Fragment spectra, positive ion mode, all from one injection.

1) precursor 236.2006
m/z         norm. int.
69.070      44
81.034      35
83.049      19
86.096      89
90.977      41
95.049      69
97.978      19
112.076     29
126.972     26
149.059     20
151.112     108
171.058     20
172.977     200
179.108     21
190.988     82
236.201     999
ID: The ion is C15H26NO+. Retention 377 s.

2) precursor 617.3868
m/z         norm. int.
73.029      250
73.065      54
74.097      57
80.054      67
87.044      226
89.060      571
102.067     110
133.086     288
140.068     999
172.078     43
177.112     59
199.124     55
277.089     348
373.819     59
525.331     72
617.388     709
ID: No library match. No confident formula. Small ions: 89.060 C4H9O2+, 87.044 C4H7O2+, 74.097 C4H12N+, 73.065 C4H9O+, 73.029 C3H5O2+. Possible markers: 89.060 (polyethylene glycol unit). Retention 378 s.

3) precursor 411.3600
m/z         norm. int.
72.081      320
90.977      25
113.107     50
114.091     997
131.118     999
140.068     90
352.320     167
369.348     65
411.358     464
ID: C24H47N2O3+; most likely C24H46N2O3 as [M+H]+. No structure assigned. Retention 379 s.
Peak formulas, by exact mass: 411.358 = precursor; 369.348 = C22H45N2O2+; 352.320 = C22H42NO2+; 131.118 = C6H15N2O+; 114.091 = C6H12NO+; 113.107 = C6H13N2+; 72.081 = C4H10N+

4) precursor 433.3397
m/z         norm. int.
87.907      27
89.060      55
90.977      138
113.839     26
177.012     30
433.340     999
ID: Tentative composition C24H46N2NaO3+. Another ion of the same compound would help confirm this. Retention 381 s.

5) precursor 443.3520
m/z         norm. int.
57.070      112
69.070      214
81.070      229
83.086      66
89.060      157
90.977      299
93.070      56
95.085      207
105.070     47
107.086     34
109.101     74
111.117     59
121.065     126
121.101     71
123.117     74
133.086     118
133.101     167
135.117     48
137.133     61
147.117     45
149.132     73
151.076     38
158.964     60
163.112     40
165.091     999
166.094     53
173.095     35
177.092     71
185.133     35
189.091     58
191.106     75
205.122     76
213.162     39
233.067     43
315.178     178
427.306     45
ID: C29H47O3+; most likely C29H46O3 as [M+H]+. No structure assigned. Retention 381 s.
Possible structures for C29H46O3 [M+H]+ (probability): CC(C)=CCCC(C)=CCCC(C)=CCCC(C)(O)CCc1c(C)c(O)c(C)c(C)c1O: 0.17; CC(C)=CCCC(C)=CCCC(C)=CCCC(C)(O)CCc1c(C)c(C)c(O)c(O)c1C: 0.05; not listed: 0.78
Peak formulas, by exact mass: 205.122 = C13H17O2+; 191.106 = C12H15O2+; 189.091 = C12H13O2+; 177.092 = C11H13O2+; 165.091 = C10H13O2+; 149.132 = C11H17+; 147.117 = C11H15+; 137.133 = C10H17+; 135.117 = C10H15+; 133.101 = C10H13+; 123.117 = C9H15+; 121.101 = C9H13+; 121.065 = C8H9O+; 111.117 = C8H15+; 109.101 = C8H13+; 105.070 = C8H9+; 95.085 = C7H11+; 93.070 = C7H9+; 83.086 = C6H11+; 81.070 = C6H9+; 69.070 = C5H9+; 57.070 = C4H9+

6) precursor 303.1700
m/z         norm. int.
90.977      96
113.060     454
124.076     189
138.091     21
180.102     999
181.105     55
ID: Tentative composition C17H23N2O3+. This spectrum alone may not be enough to confirm it. Retention 383 s.
Possible structures for C17H22N2O3 [M+H]+ (probability): CCC1=C(C)C(=O)NC1=Cc1[nH]c(C)c(CCC(=O)O)c1C: 0.11; not listed: 0.89
Peak formulas, by exact mass: 180.102 = C10H14NO2+; 124.076 = C7H10NO+; 113.060 = C6H9O2+

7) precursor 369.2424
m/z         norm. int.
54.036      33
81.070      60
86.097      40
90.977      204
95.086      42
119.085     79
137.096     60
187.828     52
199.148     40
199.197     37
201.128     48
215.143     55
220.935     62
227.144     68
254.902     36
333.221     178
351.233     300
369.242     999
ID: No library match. No confident formula. Neutral losses: H2O to 351.233, 2 H2O to 333.221. Small ions: 137.096 C9H13O+, 119.085 C9H11+, 95.086 C7H11+, 86.097 C5H12N+, 81.070 C6H9+. Retention 384 s.

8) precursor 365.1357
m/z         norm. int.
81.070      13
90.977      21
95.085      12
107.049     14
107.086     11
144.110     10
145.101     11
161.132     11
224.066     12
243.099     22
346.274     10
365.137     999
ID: Tentative composition C20H22NaO5+. Retention 385 s.
Peak formulas, by exact mass: 365.137 = precursor; 243.099 = C13H16NaO3+; 161.132 = C12H17+; 145.101 = C11H13+; 107.086 = C8H11+; 107.049 = C7H7O+; 95.085 = C7H11+; 81.070 = C6H9+

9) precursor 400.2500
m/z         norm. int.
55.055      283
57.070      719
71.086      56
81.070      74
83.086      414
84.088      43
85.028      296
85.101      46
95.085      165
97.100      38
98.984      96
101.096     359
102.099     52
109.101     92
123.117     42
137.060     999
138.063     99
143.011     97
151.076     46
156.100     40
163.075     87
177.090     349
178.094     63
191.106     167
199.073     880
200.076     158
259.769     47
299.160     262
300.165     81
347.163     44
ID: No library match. No confident formula. Small ions: 109.101 C8H13+, 101.096 C6H13O+, 95.085 C7H11+, 85.028 C4H5O2+, 83.086 C6H11+, 81.070 C6H9+, 71.086 C5H11+, 57.070 C4H9+, 55.055 C4H7+. Retention 386 s.

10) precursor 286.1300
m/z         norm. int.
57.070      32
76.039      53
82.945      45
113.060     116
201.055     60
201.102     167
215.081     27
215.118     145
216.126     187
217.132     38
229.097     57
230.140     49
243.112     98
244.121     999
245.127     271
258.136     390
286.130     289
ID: Tentative composition C14H16N5O2+. Retention 387 s.

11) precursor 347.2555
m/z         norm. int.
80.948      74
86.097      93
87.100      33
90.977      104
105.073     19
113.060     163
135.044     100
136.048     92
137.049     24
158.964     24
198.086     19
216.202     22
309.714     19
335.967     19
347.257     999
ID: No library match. No confident formula. Small ions: 113.060 C6H9O2+, 86.097 C5H12N+. Possible markers: 86.097 (leucine or isoleucine immonium). Retention 395 s.

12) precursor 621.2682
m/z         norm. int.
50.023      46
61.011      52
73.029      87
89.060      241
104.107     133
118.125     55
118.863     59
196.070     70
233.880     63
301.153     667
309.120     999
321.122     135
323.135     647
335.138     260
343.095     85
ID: Tentative composition C34H38N4NaO6+. A better scan would help confirm this. Retention 400 s.
Peak formulas, by exact mass: 335.138 = C20H19N2O3+; 323.135 = C14H19N4O5+; 301.153 = C15H22N2NaO3+; 196.070 = C6H11N3NaO3+; 104.107 = C5H14NO+; 73.029 = C3H5O2+

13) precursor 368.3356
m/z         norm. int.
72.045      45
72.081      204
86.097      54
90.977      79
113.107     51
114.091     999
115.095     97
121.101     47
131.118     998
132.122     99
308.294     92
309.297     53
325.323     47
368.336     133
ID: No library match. No confident formula. Small ions: 131.118 C6H15N2O+, 114.091 C6H12NO+, 113.107 C6H13N2+, 86.097 C5H12N+, 72.081 C4H10N+. Retention 402 s.

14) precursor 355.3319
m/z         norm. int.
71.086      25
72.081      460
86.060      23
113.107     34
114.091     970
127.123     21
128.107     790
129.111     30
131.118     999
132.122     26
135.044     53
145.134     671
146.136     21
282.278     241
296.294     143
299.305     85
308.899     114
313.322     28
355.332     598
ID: Tentative composition C21H43N2O2+. Likely class: Carboximidic acids and derivatives. Retention 403 s.
Peak formulas, by exact mass: 355.332 = precursor; 299.305 = C18H39N2O+; 296.294 = C19H38NO+; 282.278 = C18H36NO+; 145.134 = C7H17N2O+; 131.118 = C6H15N2O+; 128.107 = C7H14NO+; 114.091 = C6H12NO+; 72.081 = C4H10N+

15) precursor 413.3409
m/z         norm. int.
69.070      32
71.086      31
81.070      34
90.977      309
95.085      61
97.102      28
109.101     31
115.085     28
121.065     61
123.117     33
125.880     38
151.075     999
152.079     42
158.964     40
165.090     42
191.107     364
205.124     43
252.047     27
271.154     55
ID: Tentatively CC(C)=CCCC(C)CCCC(C)=CCCC1(C)CCc2cc(O)c(C)c(C)c2O1 or a related isomer (C28H44O2, [M+H]+). Retention 404 s.
Possible structures for C28H44O2 [M+H]+ (probability): CC(C)=CCCC(C)CCCC(C)=CCCC1(C)CCc2cc(O)c(C)c(C)c2O1: 0.31; CC(=CCCC1(C)CCc2c(C)c(O)cc(C)c2O1)CCC=C(C)CCCC(C)C: 0.18; C=CC(C(C)CCC=C(C)CCCC(C)C)C1(C)CCc2c(C)c(O)cc(C)c2O1: 0.04; not listed: 0.47
Peak formulas, by exact mass: 191.107 = C12H15O2+; 165.090 = C10H13O2+; 151.075 = C9H11O2+; 121.065 = C8H9O+; 95.085 = C7H11+

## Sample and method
Organism: Homo sapiens
Instrument: Q Exactive
Preparation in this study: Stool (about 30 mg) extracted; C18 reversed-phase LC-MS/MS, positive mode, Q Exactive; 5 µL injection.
Run details: method: C18 reversed-phase, positive mode, Q Exactive; clinical group: inflammatory bowel disease; material: feces
Dataset: SEED - Hyperbaric
Tags: stool
